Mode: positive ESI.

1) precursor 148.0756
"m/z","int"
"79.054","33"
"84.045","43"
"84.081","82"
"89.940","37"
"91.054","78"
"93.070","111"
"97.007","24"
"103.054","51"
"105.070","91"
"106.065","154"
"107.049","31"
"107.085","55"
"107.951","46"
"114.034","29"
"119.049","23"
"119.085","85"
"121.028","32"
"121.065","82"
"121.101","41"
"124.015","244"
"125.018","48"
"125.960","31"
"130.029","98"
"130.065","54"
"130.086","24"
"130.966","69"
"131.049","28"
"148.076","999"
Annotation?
Composition C9H10NO+; not identified further. It comes off at 2.9 min.

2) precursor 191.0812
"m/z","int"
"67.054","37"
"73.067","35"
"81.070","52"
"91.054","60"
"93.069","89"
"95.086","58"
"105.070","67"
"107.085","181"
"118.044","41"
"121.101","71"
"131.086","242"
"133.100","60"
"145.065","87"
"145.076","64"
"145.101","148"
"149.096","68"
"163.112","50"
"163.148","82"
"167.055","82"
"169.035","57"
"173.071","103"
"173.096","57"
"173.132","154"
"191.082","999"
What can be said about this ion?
Composition C10H11N2O2+; not identified further. It comes off at 2.8 min.

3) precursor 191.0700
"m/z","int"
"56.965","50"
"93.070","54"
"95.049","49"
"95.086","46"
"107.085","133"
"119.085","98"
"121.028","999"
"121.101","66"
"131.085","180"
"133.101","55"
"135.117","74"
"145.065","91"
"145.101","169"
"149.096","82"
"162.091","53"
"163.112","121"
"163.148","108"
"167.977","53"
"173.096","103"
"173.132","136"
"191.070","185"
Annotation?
Best ion formula, uncertain: C11H11O3+. It comes off at 3.0 min.
Assigned peaks: 93.070 = C7H9+ (C4H2O3 lost); 95.049 = C6H7O+ (C5H4O2 lost); 107.085 = C8H11+ (C3O3 lost); 119.085 = C9H11+ (C2O3 lost); 121.028 = C7H5O2+ (C4H6O lost); 145.065 = C10H9O+ (CH2O2 lost); 191.070 = C11H11O3+ (precursor)

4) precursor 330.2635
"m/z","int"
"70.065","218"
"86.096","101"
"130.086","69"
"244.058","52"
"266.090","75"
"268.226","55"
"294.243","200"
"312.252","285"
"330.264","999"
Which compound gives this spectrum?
Ion C18H36NO4+, likely [M+H]+ of C18H35NO4; structure open. It comes off at 3.0 min.
Assigned peaks: 70.065 = C4H8N+; 86.096 = C5H12N+; 130.086 = C6H12NO2+; 294.243 = C18H32NO2+ (2 H2O lost); 330.264 = C18H36NO4+ (precursor)

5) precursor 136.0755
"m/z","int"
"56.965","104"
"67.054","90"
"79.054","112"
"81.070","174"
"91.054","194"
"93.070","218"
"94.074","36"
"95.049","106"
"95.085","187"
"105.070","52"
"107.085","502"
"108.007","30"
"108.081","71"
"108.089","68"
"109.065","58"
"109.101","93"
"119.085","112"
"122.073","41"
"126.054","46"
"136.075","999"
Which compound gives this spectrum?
Composition C8H10NO+; not identified further. It comes off at 2.9 min.

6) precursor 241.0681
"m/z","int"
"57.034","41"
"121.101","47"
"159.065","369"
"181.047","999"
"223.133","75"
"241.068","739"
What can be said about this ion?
Likely triacetin, CC(=O)OCC(COC(C)=O)OC(C)=O (C9H14O6, [M+Na]+). Likely class: Glycerolipids. It comes off at 2.9 min.
Assigned peaks: 57.034 = C3H5O+; 159.065 = C7H11O4+ (C2H3NaO2 lost); 181.047 = C7H10NaO4+ (C2H4O2 lost); 241.068 = C9H14NaO6+ (precursor)
Structure candidates for C9H14O6 [M+Na]+, most likely first: 89% triacetin, CC(=O)OCC(COC(C)=O)OC(C)=O; 11% none of these

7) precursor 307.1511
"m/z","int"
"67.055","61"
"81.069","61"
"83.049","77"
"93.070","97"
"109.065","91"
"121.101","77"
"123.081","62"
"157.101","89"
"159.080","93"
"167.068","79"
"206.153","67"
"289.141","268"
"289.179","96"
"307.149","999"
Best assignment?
Neutral losses: H2O to 289.141. Low-mass fragments fit 157.101 C12H13+, 121.101 C9H13+, 109.065 C7H9O+, 93.070 C7H9+, 83.049 C5H7O+, 67.055 C5H7+. It comes off at 2.9 min.

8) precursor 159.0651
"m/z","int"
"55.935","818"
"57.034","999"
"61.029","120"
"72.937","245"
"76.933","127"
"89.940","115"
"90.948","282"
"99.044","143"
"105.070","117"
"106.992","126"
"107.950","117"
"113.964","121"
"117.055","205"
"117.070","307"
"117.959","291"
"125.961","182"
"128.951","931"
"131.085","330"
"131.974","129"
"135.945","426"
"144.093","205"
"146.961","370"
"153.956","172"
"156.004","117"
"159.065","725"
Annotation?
Best ion formula, uncertain: C7H11O4+. May be an in-source fragment. It comes off at 2.9 min.

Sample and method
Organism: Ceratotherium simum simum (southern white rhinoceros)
MS platform: Q Exactive
Extract: methanol-water (1:1)
Health: healthy
Sex: female
Latitude and longitude as deposited: 32.88 N, 117.23 W
Material: feces
Method: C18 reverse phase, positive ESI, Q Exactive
Setting: zoo
Title: SD Zoo - Rhino fecal samples 2019
